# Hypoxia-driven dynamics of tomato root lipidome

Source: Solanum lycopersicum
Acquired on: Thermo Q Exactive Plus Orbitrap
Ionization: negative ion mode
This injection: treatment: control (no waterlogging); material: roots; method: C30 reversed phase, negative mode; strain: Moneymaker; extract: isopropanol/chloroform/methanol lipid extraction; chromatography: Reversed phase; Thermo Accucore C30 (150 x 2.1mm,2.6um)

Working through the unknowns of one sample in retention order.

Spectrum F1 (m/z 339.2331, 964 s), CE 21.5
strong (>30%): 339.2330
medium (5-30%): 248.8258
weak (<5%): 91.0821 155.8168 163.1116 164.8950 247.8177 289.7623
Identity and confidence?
Ion formula C23H31O2-; adduct and structure open.

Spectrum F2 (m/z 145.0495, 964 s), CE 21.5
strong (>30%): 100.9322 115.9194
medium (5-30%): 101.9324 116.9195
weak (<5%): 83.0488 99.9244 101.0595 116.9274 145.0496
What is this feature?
Likely inorganic or metal-containing ion. Confidence 0.80. The spectrum may be mixed.

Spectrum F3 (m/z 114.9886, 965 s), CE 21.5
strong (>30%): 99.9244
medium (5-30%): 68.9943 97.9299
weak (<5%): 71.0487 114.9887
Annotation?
Likely inorganic or metal-containing ion. A better scan would help confirm this. Confidence 0.78. The spectrum may be mixed.

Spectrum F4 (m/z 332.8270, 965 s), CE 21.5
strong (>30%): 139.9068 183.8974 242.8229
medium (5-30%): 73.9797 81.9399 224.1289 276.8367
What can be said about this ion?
Likely inorganic or metal-containing ion. Confidence 0.80.

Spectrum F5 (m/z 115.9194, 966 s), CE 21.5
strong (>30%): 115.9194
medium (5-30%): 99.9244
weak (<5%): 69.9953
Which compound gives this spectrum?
Likely inorganic or metal-containing ion. A better scan would help confirm this. Confidence 0.78.

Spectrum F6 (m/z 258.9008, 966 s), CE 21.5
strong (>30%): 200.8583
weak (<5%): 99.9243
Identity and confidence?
Likely inorganic or metal-containing ion. A better scan would help confirm this. Confidence 0.78.

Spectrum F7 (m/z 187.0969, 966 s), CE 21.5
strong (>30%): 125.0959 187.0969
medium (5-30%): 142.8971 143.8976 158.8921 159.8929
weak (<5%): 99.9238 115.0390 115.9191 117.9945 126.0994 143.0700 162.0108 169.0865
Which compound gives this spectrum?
Likely inorganic or metal-containing ion. A better scan would help confirm this. Confidence 0.78.

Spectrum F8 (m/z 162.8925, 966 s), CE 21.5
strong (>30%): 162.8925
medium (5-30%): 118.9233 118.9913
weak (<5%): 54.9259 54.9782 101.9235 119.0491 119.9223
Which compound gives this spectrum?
Likely inorganic or metal-containing ion. A better scan would help confirm this. Confidence 0.78.

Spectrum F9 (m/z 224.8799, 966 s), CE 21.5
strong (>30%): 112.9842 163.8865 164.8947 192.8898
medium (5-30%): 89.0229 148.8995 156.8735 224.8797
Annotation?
Likely inorganic or metal-containing ion. Confidence 0.80.

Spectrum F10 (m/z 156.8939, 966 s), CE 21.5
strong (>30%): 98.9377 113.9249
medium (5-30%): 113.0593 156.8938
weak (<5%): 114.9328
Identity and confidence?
Likely inorganic or metal-containing ion. Confidence 0.80. The spectrum may be mixed.

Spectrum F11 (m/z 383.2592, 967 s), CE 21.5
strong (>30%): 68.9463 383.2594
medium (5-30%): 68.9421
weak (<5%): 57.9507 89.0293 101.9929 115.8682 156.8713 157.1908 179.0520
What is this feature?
Tentative composition C25H35O3-. A better scan would help confirm this.

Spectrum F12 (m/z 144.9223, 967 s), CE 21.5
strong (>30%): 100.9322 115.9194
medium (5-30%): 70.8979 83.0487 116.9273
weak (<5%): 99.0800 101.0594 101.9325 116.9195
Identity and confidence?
Likely inorganic or metal-containing ion. Confidence 0.80.

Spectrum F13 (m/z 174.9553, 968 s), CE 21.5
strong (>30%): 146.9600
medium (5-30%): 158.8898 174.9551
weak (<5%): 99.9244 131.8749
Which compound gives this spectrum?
Likely inorganic or metal-containing ion. Confidence 0.80.

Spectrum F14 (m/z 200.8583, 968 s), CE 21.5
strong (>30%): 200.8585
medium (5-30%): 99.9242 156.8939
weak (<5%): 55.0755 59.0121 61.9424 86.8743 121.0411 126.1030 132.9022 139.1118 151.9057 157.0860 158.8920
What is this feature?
Likely inorganic or metal-containing ion. Confidence 0.80.

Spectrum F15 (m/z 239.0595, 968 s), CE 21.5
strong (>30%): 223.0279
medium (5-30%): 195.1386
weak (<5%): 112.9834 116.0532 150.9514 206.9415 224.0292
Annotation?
Formula candidates: C8H15O6S- (42% of fragment height). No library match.

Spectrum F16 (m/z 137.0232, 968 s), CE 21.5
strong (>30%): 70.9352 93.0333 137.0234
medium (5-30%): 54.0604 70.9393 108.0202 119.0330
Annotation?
Likely inorganic or metal-containing ion. A better scan would help confirm this. Confidence 0.78.

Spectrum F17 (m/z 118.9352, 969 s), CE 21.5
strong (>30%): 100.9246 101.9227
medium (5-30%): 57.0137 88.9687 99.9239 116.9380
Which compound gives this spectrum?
Likely inorganic or metal-containing ion. A better scan would help confirm this. Confidence 0.78. The spectrum may be mixed.

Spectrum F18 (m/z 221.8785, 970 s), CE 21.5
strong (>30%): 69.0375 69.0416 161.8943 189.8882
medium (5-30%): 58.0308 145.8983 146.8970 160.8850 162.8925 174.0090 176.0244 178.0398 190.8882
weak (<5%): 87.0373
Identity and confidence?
Likely inorganic or metal-containing ion. Confidence 0.80.

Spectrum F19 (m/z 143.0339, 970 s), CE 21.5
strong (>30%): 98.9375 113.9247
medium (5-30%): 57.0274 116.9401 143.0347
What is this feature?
Likely inorganic or metal-containing ion. A better scan would help confirm this. Confidence 0.78. The spectrum may be mixed.

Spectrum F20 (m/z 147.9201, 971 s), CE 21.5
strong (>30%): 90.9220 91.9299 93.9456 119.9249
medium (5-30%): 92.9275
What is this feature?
Likely inorganic or metal-containing ion. Confidence 0.80.

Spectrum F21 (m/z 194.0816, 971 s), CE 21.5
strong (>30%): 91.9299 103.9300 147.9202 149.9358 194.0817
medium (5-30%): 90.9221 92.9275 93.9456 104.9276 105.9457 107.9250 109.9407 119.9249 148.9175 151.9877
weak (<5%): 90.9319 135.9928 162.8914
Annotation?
Likely inorganic or metal-containing ion. Confidence 0.80. The spectrum may be mixed.

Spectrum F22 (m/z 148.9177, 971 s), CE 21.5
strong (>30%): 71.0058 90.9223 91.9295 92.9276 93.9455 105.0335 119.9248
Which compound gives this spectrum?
Likely inorganic or metal-containing ion. Confidence 0.80.

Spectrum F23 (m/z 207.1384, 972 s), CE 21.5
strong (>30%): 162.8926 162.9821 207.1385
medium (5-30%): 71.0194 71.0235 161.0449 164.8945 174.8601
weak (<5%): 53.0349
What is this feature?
Likely inorganic or metal-containing ion. Confidence 0.80. The spectrum may be mixed.

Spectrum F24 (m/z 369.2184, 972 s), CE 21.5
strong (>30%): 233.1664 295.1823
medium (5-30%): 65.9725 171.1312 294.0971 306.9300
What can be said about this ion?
Tentative composition C22H29N2O3-. A better scan would help confirm this. Confidence 0.83.
Annotated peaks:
- 295.1823 C19H23N2O-
- 233.1664 C14H21N2O-

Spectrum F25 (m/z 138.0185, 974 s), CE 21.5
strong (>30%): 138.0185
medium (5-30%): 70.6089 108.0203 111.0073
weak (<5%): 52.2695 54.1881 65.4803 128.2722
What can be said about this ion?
Likely inorganic or metal-containing ion. A better scan would help confirm this. Confidence 0.78.
